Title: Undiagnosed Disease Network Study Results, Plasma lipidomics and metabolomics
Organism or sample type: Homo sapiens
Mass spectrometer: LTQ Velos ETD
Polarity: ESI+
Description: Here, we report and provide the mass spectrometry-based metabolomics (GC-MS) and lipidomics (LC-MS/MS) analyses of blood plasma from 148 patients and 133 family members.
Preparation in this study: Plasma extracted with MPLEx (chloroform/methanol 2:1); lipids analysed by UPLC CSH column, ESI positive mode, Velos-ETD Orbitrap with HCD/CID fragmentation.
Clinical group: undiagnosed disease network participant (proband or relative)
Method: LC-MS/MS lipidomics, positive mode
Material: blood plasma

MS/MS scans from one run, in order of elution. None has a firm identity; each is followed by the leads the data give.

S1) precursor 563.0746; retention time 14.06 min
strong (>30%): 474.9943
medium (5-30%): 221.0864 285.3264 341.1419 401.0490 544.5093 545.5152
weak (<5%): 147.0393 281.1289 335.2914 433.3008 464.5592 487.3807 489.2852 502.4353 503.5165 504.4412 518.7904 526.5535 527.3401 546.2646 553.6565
Likely siloxane background ion. This scan alone may not settle the call. Confidence 0.93.

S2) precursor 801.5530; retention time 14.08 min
strong (>30%): 219.0526 [C11H9NO4+•]
medium (5-30%): 203.0115 728.1906 783.4769 784.3412
weak (<5%): 503.9656 560.0948 782.2939
C48H73N4O6+; most likely C48H69N3O6 as [M+NH4]+. No structure assigned. Likely class: Benzene and substituted derivatives. Another ion of the same compound would help confirm this. Confidence 0.75.

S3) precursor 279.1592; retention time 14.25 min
strong (>30%): 149.0236 [C8H5O3+]
weak (<5%): 109.1016 146.9073
C16H23O4+; most likely C16H22O4 as [M+H]+. No structure assigned. Confidence 0.77.
Candidates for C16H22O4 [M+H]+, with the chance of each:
- Dibutyl phthalate, CCCCOC(=O)c1ccccc1C(=O)OCCCC, p=27%
- Diisobutyl phthalate, CC(C)COC(=O)c1ccccc1C(=O)OCC(C)C, p=5%
- Octyl hydrogen phthalate, CCCCCCCCOC(=O)c1ccccc1C(=O)O, p=4%
- something else, p=64%

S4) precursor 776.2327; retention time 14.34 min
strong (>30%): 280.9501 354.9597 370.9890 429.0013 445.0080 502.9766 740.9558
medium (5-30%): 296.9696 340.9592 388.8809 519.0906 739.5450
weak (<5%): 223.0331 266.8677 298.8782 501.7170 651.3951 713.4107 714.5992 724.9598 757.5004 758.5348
Likely siloxane background ion. This scan alone may not settle the call. Confidence 0.93.

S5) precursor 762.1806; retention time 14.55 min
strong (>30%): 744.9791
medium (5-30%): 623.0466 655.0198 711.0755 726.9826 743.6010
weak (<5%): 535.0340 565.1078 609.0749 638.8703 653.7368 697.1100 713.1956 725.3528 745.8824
Likely siloxane background ion. This scan alone may not settle the call. Confidence 0.93.

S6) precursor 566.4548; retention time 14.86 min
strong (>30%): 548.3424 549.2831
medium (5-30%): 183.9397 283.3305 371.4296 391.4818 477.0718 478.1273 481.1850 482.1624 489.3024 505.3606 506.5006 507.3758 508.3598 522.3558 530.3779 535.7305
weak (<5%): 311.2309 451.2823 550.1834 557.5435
The ion is C30H65NO6P+. This scan alone may not settle the call. Some main peaks are unassigned, so the spectrum may be mixed.

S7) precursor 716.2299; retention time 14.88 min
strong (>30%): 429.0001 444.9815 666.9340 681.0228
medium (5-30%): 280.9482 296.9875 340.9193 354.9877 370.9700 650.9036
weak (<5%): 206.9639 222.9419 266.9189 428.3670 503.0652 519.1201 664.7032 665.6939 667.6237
Likely siloxane background ion. This scan alone may not settle the call. Confidence 0.93.

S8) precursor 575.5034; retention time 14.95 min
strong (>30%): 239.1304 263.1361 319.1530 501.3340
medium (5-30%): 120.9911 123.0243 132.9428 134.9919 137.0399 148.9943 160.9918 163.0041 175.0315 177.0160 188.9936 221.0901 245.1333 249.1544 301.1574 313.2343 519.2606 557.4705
The ion is C37H67O4+. This scan alone may not settle the call. Some main peaks are unassigned, so the spectrum may be mixed.
